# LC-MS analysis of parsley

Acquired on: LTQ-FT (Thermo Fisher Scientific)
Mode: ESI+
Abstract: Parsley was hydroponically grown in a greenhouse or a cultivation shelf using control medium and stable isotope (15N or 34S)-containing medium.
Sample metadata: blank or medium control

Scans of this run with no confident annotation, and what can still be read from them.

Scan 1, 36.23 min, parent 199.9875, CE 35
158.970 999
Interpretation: Likely inorganic or metal-containing ion. This scan alone may not settle the call. The spectrum may be mixed.

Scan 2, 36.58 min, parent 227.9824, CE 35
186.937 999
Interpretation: Likely inorganic or metal-containing ion. This scan alone may not settle the call.

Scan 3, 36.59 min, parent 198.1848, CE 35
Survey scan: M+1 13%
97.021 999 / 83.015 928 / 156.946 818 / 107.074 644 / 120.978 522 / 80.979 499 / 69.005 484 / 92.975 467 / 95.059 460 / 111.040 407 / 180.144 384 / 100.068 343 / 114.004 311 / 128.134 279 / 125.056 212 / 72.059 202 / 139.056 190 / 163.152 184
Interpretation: Best ion formula, uncertain: C12H24NO+. Some main peaks are unassigned, so the spectrum may be mixed.

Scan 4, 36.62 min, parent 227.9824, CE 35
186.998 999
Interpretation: Likely inorganic or metal-containing ion. This scan alone may not settle the call. The spectrum may be mixed.

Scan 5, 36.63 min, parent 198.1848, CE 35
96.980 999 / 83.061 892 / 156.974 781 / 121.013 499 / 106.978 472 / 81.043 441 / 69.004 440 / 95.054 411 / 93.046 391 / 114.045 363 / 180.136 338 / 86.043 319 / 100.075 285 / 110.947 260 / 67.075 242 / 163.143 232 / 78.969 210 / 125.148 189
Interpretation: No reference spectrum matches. No confident formula. The spectrum may be mixed.

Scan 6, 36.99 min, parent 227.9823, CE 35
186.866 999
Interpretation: Likely inorganic or metal-containing ion.

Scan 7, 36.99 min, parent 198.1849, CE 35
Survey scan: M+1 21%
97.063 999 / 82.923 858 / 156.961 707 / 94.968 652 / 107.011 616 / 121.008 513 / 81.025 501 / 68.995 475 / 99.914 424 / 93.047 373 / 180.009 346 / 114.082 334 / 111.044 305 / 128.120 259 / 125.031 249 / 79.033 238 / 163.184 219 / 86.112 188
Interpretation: Best ion formula, uncertain: C12H24NO+. Some main peaks are unassigned, so the spectrum may be mixed.

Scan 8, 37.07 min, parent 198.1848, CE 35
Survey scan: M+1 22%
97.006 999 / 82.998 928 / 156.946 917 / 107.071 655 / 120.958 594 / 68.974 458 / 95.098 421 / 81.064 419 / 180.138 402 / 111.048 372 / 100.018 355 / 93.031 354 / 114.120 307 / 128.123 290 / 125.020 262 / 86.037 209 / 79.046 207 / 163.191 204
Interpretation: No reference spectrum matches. No confident formula.

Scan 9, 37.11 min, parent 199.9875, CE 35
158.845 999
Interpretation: Likely inorganic or metal-containing ion. This scan alone may not settle the call.

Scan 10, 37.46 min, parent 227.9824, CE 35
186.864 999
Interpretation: Likely inorganic or metal-containing ion. This scan alone may not settle the call.

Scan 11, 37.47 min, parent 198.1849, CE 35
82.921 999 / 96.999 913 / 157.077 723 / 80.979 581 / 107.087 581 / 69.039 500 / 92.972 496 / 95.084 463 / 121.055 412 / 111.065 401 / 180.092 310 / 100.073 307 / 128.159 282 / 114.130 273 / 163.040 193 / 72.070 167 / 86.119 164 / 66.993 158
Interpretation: Best ion formula, uncertain: C12H24NO+. Some main peaks are unassigned, so the spectrum may be mixed.

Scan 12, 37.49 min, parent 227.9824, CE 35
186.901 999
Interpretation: Likely inorganic or metal-containing ion. This scan alone may not settle the call.

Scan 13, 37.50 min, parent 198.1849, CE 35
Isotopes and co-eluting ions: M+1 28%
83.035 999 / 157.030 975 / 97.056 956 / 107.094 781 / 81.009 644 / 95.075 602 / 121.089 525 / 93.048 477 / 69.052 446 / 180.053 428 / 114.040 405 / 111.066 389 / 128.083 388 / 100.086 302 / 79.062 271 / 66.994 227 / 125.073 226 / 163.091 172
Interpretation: Best ion formula, uncertain: C12H24NO+. Some main peaks are unassigned, so the spectrum may be mixed.

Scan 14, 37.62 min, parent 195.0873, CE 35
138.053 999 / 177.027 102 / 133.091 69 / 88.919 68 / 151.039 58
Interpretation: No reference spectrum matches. Formula candidates: C8H11N4O2+ (score 0.08, explains 30%). The spectrum may be mixed.

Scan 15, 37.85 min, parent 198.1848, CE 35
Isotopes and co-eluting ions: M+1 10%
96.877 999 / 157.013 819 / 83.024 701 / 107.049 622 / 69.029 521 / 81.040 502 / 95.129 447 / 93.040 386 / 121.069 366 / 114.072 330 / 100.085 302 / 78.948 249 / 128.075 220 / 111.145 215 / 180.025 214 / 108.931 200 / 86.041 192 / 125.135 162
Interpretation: Best ion formula, uncertain: C12H24NO+. Some main peaks are unassigned, so the spectrum may be mixed.

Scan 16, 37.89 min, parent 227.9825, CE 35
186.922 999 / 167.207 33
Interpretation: Likely inorganic or metal-containing ion.

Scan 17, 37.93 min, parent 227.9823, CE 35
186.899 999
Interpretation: Likely inorganic or metal-containing ion.

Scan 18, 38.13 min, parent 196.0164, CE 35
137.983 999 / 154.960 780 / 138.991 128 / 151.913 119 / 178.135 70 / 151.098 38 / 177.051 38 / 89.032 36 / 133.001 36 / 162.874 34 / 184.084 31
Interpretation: Likely inorganic or metal-containing ion. The spectrum may be mixed.

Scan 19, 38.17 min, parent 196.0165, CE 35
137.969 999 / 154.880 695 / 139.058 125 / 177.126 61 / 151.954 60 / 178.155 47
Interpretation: Likely inorganic or metal-containing ion. This scan alone may not settle the call. The spectrum may be mixed.

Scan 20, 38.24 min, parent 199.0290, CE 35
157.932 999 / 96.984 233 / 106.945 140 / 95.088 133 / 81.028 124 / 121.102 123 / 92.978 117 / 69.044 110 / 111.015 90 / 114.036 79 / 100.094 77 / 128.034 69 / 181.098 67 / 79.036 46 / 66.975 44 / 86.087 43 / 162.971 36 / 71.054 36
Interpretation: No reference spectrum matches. No confident formula. Low-mass fragments fit 128.034 C5H6NO3+, 69.044 C3H5N2+. The spectrum may be mixed.

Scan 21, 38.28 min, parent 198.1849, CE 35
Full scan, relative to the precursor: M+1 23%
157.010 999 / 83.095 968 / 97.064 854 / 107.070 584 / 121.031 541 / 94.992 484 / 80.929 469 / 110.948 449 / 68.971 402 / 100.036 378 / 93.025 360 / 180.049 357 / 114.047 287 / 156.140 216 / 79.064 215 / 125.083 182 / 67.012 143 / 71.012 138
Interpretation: Best ion formula, uncertain: C12H24NO+. Some main peaks are unassigned, so the spectrum may be mixed.

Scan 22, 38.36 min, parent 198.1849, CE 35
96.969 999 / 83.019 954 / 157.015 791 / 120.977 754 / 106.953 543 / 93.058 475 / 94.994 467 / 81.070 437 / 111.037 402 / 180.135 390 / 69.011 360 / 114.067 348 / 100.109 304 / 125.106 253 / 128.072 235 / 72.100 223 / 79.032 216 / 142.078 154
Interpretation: Best ion formula, uncertain: C12H24NO+. Some main peaks are unassigned, so the spectrum may be mixed.

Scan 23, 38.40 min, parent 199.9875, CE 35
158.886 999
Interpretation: Likely inorganic or metal-containing ion. This scan alone may not settle the call.

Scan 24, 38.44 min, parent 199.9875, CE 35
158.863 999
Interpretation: Likely inorganic or metal-containing ion. This scan alone may not settle the call.

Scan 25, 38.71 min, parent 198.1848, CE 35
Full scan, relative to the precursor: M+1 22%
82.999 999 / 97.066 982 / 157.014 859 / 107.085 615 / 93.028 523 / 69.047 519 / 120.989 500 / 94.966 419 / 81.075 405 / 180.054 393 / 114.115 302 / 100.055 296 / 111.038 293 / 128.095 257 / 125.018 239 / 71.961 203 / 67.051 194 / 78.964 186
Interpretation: Best ion formula, uncertain: C12H24NO+. Some main peaks are unassigned, so the spectrum may be mixed.
